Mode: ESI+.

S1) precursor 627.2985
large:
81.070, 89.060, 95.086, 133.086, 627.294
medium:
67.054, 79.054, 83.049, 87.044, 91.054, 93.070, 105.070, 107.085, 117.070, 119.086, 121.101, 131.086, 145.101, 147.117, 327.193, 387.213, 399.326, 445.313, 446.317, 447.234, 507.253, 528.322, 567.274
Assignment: Ion C29H48NaO13+, likely [M+Na]+ of C29H48O13; structure open. Another ion of the same compound would help confirm this. Estimated probability 0.81. RT = 5.3 min.
Peak assignments: 627.294 precursor; 567.274 C27H44NaO11+ (loss of C2H4O2); 447.234 C23H36NaO7+; 387.213 C21H32NaO5+; 327.193 C19H28NaO3+; 147.117 C11H15+; 145.101 C11H13+; 131.086 C10H11+; 121.101 C9H13+; 119.086 C9H11+; 117.070 C9H9+; 107.085 C8H11+; 105.070 C8H9+; 95.086 C7H11+; 93.070 C7H9+; 91.054 C7H7+; 89.060 C4H9O2+; 87.044 C4H7O2+; 83.049 C5H7O+; 81.070 C6H9+; 79.054 C6H7+; 67.054 C5H7+

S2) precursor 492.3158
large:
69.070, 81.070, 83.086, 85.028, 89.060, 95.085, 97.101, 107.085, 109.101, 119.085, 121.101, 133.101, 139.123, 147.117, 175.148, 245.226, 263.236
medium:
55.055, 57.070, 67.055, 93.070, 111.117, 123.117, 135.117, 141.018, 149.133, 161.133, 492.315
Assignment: Best ion formula, uncertain: C24H46NO9+. This scan alone may not settle the call. Estimated probability 0.72. RT = 5.3 min.
Peak assignments: 492.315 precursor; 263.236 C18H31O+; 245.226 C18H29+; 175.148 C13H19+; 161.133 C12H17+; 149.133 C11H17+; 147.117 C11H15+; 141.018 C6H5O4+; 135.117 C10H15+; 123.117 C9H15+; 121.101 C9H13+; 119.085 C9H11+; 111.117 C8H15+; 109.101 C8H13+; 107.085 C8H11+; 97.101 C7H13+; 95.085 C7H11+; 93.070 C7H9+; 89.060 C4H9O2+; 85.028 C4H5O2+; 83.086 C6H11+; 81.070 C6H9+; 69.070 C5H9+; 67.055 C5H7+; 57.070 C4H9+; 55.055 C4H7+

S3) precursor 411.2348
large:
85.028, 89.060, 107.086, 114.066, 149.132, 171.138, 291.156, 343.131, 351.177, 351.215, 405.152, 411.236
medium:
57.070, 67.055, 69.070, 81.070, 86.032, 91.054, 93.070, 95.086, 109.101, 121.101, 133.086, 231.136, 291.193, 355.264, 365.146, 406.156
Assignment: Precursor loses C2H4O2 to 351.215. Fragments with one fitting formula: 149.132 C11H17+, 121.101 C9H13+, 114.066 C4H8N3O+, 109.101 C8H13+, 107.086 C8H11+, 95.086 C7H11+, 93.070 C7H9+, 91.054 C7H7+, 89.060 C4H9O2+, 85.028 C4H5O2+, 81.070 C6H9+, 69.070 C5H9+, 67.055 C5H7+, 57.070 C4H9+. Possible markers: 89.060 (polyethylene glycol unit). No confident formula. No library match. RT = 5.3 min

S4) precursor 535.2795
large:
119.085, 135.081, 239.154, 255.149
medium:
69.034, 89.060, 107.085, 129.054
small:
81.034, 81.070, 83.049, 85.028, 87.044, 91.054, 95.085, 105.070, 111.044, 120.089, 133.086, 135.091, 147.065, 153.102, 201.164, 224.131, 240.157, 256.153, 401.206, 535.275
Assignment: Fragments with one fitting formula: 135.091 C8H11N2+, 135.081 C9H11O+, 119.085 C9H11+, 111.044 C6H7O2+, 107.085 C8H11+, 89.060 C4H9O2+, 85.028 C4H5O2+, 83.049 C5H7O+, 69.034 C4H5O+. Ranked ion formulas (unconfirmed): C31H39N2O6+ (score 0.25, explains 97%). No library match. RT = 5.3 min

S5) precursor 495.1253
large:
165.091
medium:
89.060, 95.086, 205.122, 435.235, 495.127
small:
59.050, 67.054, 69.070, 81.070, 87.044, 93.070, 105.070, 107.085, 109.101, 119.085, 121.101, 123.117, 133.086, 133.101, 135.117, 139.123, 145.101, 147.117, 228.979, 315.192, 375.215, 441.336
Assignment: Fragments with one fitting formula: 121.101 C9H13+, 109.101 C8H13+, 107.085 C8H11+, 95.086 C7H11+, 89.060 C4H9O2+, 81.070 C6H9+, 69.070 C5H9+. Ranked ion formulas (unconfirmed): C21H23N2O12+ (score 0.25, explains 81%). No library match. RT = 5.3 min

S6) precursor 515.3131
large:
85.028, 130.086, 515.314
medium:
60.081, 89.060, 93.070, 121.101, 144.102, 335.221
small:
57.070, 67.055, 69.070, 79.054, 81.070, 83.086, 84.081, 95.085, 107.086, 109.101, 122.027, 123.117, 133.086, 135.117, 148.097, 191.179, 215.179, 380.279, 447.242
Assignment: Fragments with one fitting formula: 148.097 C6H14NO3+, 144.102 C7H14NO2+, 135.117 C10H15+, 130.086 C6H12NO2+, 121.101 C9H13+, 109.101 C8H13+, 107.086 C8H11+, 95.085 C7H11+, 93.070 C7H9+, 89.060 C4H9O2+, 85.028 C4H5O2+, 84.081 C5H10N+, 81.070 C6H9+, 79.054 C6H7+, 67.055 C5H7+, 60.081 C3H10N+. Possible markers: 85.028 (the acylcarnitine marker). Ranked ion formulas (unconfirmed): C26H47N2O6S+ (score 0.17, explains 100%). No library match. RT = 5.3 min

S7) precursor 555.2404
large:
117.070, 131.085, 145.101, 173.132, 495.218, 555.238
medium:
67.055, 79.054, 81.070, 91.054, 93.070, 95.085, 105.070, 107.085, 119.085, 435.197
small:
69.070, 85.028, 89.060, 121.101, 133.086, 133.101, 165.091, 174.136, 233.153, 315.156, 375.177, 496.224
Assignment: Best ion formula, uncertain: C25H40NaO12+. Another ion of the same compound would help confirm this. Estimated probability 0.71. RT = 5.3 min.
Peak assignments: 555.238 precursor; 495.218 C23H36NaO10+ (loss of C2H4O2); 435.197 C21H32NaO8+; 375.177 C19H28NaO6+; 315.156 C17H24NaO4+; 173.132 C13H17+; 165.091 C10H13O2+; 145.101 C11H13+; 131.085 C10H11+; 119.085 C9H11+; 117.070 C9H9+; 107.085 C8H11+; 105.070 C8H9+; 95.085 C7H11+; 93.070 C7H9+; 91.054 C7H7+; 89.060 C4H9O2+; 85.028 C4H5O2+; 81.070 C6H9+; 79.054 C6H7+; 69.070 C5H9+; 67.055 C5H7+

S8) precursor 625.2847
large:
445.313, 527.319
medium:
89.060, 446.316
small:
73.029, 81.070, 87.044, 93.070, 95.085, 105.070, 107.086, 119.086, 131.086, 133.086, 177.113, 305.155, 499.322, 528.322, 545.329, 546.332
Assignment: Ion C26H50NaO13S+, likely [M+Na]+ of C26H50O13S; structure open. Another ion of the same compound would help confirm this. Estimated probability 0.89. RT = 5.3 min.
Peak assignments: 545.329 C26H50NaO10+ (loss of SO3); 527.319 C26H48NaO9+ (loss of H2O4S); 445.313 C22H46NaO7+; 89.060 C4H9O2+; 87.044 C4H7O2+

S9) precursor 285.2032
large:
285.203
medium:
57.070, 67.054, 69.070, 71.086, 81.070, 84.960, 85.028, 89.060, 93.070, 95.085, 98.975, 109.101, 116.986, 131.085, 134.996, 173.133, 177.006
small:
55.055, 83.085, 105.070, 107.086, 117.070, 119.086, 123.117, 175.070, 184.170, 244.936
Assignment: Fragments with one fitting formula: 89.060 C4H9O2+, 85.028 C4H5O2+, 83.085 C6H11+, 81.070 C6H9+, 71.086 C5H11+, 69.070 C5H9+, 67.054 C5H7+, 57.070 C4H9+, 55.055 C4H7+. Possible markers: 89.060 (polyethylene glycol unit). No confident formula. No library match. RT = 5.3 min

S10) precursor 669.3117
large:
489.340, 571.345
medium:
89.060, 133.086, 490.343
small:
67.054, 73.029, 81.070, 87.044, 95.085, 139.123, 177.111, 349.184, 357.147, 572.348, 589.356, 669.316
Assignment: Best ion formula, uncertain: C28H54NaO14S+. Estimated probability 0.51. RT = 5.3 min.
Peak assignments: 669.316 precursor; 589.356 C28H54NaO11+ (loss of SO3); 571.345 C28H52NaO10+ (loss of H2O4S); 89.060 C4H9O2+; 87.044 C4H7O2+

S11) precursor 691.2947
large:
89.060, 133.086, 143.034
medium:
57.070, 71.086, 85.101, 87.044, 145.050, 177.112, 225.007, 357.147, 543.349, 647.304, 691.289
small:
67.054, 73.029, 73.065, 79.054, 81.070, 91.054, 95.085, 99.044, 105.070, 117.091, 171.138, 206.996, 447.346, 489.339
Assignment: Precursor loses CO2 to 647.304. Fragments with one fitting formula: 105.070 C8H9+, 95.085 C7H11+, 91.054 C7H7+, 89.060 C4H9O2+, 87.044 C4H7O2+, 85.101 C6H13+, 81.070 C6H9+, 79.054 C6H7+, 73.065 C4H9O+, 73.029 C3H5O2+, 71.086 C5H11+, 67.054 C5H7+, 57.070 C4H9+. Possible markers: 89.060 (polyethylene glycol unit). Ranked ion formulas (unconfirmed): C36H51O9S2+ (score 0.34, explains 100%). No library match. RT = 5.3 min

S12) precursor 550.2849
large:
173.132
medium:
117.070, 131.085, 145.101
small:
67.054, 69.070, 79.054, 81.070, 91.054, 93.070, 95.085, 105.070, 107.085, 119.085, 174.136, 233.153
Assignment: Ion C25H44NO12+, likely [M+NH4]+ of C25H40O12; structure open. Estimated probability 0.79. RT = 5.3 min.
Peak assignments: 233.153 C15H21O2+; 173.132 C13H17+; 145.101 C11H13+; 131.085 C10H11+; 119.085 C9H11+; 117.070 C9H9+; 107.085 C8H11+; 105.070 C8H9+; 95.085 C7H11+; 93.070 C7H9+; 91.054 C7H7+; 81.070 C6H9+; 79.054 C6H7+; 67.054 C5H7+

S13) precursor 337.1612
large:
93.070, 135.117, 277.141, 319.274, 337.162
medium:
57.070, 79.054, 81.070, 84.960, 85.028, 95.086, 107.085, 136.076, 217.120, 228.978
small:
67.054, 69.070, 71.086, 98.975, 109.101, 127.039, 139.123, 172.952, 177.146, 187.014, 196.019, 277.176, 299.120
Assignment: Best ion formula, uncertain: C16H26NaO6+. Estimated probability 0.62. RT = 5.3 min.
Peak assignments: 337.162 precursor; 277.141 C14H22NaO4+ (loss of C2H4O2); 217.120 C12H18NaO2+; 135.117 C10H15+; 127.039 C6H7O3+; 109.101 C8H13+; 107.085 C8H11+; 95.086 C7H11+; 93.070 C7H9+; 85.028 C4H5O2+; 81.070 C6H9+; 79.054 C6H7+; 71.086 C5H11+; 69.070 C5H9+; 67.054 C5H7+; 57.070 C4H9+
Candidates for C16H26O6 [M+Na]+, with the chance of each: CC(=O)OCC(C)C1CC(OC(C)=O)C(C)C1COC(C)=O (0.10); CCCCCC1OC(=O)CC(=O)CC(OC(C)=O)CCC1O (0.03); none of these (0.87)

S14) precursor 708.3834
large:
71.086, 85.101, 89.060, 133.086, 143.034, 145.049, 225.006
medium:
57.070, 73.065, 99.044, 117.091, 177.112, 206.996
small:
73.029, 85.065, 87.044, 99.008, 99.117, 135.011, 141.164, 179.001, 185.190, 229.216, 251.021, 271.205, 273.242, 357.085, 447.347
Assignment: Fragments with one fitting formula: 117.091 C6H13O2+, 99.044 C5H7O2+, 89.060 C4H9O2+, 87.044 C4H7O2+, 85.101 C6H13+, 73.065 C4H9O+, 73.029 C3H5O2+, 71.086 C5H11+, 57.070 C4H9+. Possible markers: 89.060 (polyethylene glycol unit). No confident formula. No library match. RT = 5.4 min

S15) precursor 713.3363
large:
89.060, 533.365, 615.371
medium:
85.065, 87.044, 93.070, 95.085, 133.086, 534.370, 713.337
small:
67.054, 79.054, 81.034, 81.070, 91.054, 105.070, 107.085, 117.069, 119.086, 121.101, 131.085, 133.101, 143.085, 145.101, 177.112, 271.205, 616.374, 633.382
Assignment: Fragments with one fitting formula: 145.101 C11H13+, 143.085 C11H11+, 131.085 C10H11+, 121.101 C9H13+, 119.086 C9H11+, 117.069 C9H9+, 107.085 C8H11+, 105.070 C8H9+, 95.085 C7H11+, 93.070 C7H9+, 91.054 C7H7+, 89.060 C4H9O2+, 87.044 C4H7O2+, 85.065 C5H9O+, 81.070 C6H9+, 81.034 C5H5O+, 79.054 C6H7+, 67.054 C5H7+. Possible markers: 89.060 (polyethylene glycol unit). No confident formula. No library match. RT = 5.4 min

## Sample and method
Species: Homo sapiens
Acquired on: Q Exactive
Study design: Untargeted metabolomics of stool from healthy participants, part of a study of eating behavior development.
Method: C18 RP-UHPLC, Q Exactive, positive mode
Material: stool
Clinical group: healthy
Extract: ethanol-water (9:1)
Project: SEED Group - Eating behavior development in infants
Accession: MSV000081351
